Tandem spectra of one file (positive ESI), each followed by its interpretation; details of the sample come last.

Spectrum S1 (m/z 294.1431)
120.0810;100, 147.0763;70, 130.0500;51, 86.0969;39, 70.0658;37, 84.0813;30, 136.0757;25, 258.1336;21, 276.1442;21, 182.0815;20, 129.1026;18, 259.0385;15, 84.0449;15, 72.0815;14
Fragments with one fitting formula: 147.0763 C5H11N2O3+, 136.0757 C8H10NO+, 130.0500 C5H8NO3+, 129.1026 C6H13N2O+, 120.0810 C8H10N+, 86.0969 C5H12N+, 84.0813 C5H10N+, 84.0449 C4H6NO+. Commonly read as 136.0757 (tyrosine immonium), 120.0810 (phenylalanine immonium), 86.0969 (leucine or isoleucine immonium), though other structures fit. Observed at 0.5 min.

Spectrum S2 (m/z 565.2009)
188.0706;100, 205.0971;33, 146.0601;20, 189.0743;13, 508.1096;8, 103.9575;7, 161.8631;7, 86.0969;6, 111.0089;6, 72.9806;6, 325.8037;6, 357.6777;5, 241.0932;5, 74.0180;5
Fragments with one fitting formula: 146.0601 C9H8NO+, 86.0969 C5H12N+. Observed at 1.0 min.

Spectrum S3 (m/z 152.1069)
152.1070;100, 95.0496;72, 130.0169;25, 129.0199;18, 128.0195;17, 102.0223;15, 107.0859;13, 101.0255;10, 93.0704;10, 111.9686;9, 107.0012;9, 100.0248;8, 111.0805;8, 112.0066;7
The ion is C9H14NO+. Observed at 1.6 min.

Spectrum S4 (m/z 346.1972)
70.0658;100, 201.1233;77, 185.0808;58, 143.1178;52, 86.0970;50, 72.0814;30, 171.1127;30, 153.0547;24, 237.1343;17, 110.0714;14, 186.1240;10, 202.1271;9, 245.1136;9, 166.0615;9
Best ion formula, uncertain: C15H28N3O6+. Observed at 2.1 min.
Annotated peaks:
- 70.0658 C4H8N+
- 72.0814 C4H10N+
- 86.0970 C5H12N+
- 110.0714 C5H8N3+
- 143.1178 C7H15N2O+
- 153.0547 C8H9O3+
- 166.0615 C7H8N3O2+
- 171.1127 C8H15N2O2+
- 185.0808 C9H13O4+
- 186.1240 C8H16N3O2+
- 201.1233 C9H17N2O3+
- 237.1343 C10H21O6+
- 245.1136 C10H17N2O5+
Candidates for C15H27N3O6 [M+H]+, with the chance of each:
- Leu-Asp-Val, CC(C)CC(N)C(=O)NC(CC(=O)O)C(=O)NC(C(=O)O)C(C)C, p=0.14
- Asp-Leu-Val, CC(C)CC(NC(=O)C(N)CC(=O)O)C(=O)NC(C(=O)O)C(C)C, p=0.11
- Asp-Ile-Val, CCC(C)C(NC(=O)C(N)CC(=O)O)C(=O)NC(C(=O)O)C(C)C, p=0.06
- Ile-Asp-Val, CCC(C)C(N)C(=O)NC(CC(=O)O)C(=O)NC(C(=O)O)C(C)C, p=0.03
- not listed, p=0.66

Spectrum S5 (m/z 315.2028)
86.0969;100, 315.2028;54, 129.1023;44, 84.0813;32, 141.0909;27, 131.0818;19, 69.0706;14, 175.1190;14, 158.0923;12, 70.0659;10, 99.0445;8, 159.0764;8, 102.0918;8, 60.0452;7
Ion C14H27N4O4+, likely [M+H]+ of C14H26N4O4; structure open. Likely class: Carboxylic acids and derivatives. This scan alone may not settle the call. Observed at 2.3 min.
Annotated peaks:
- 60.0452 C2H6NO+
- 69.0706 C5H9+
- 70.0659 C4H8N+
- 84.0813 C5H10N+
- 86.0969 C5H12N+
- 99.0445 C5H7O2+
- 102.0918 C5H12NO+
- 129.1023 C6H13N2O+
- 131.0818 C5H11N2O2+
- 141.0909 C8H13O2+
- 158.0923 C6H12N3O2+
- 159.0764 C6H11N2O3+
- 175.1190 C6H15N4O2+
- 315.2028 precursor
Candidates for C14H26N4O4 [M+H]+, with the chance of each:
- CCCCC(=O)CCC(=O)NC(CCCNC(=N)N)C(=O)O (in silico), p=0.16
- not listed, p=0.84

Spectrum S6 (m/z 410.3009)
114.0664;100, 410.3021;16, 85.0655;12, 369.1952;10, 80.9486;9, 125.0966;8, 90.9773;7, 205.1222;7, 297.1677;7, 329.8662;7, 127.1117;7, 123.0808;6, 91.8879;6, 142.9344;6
Fragments with one fitting formula: 127.1117 C8H15O+, 125.0966 C8H13O+, 123.0808 C8H11O+, 114.0664 C4H8N3O+. Tentative formulas, best first: C22H40N3O4+ (score 0.31, explains 46%). Observed at 4.1 min.

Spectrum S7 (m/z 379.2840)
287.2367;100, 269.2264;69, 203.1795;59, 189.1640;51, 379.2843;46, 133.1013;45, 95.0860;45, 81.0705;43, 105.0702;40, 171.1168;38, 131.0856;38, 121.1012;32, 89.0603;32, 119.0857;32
Ion C23H39O4+, likely [M+H]+ of C23H38O4; structure open. Likely class: Glycerolipids. This scan alone may not settle the call. Observed at 6.3 min.
Annotated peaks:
- 81.0705 C6H9+
- 95.0860 C7H11+
- 105.0702 C8H9+
- 119.0857 C9H11+
- 121.1012 C9H13+
- 131.0856 C10H11+
- 133.1013 C10H13+
- 171.1168 C13H15+
- 189.1640 C14H21+
- 203.1795 C15H23+
- 269.2264 C20H29+
- 287.2367 C20H31O+ loss of C3H8O3
- 379.2843 precursor

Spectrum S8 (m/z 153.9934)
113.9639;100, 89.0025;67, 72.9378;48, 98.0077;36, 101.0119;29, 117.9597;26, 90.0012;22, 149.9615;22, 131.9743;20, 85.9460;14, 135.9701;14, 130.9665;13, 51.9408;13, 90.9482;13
Reads as inorganic or metal-containing ion. Observed at 8.3 min.

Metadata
Organism: Homo sapiens
MS platform: Q Exactive
Study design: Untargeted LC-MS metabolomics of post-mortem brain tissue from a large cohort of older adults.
Sample metadata: material: brain tissue
Title: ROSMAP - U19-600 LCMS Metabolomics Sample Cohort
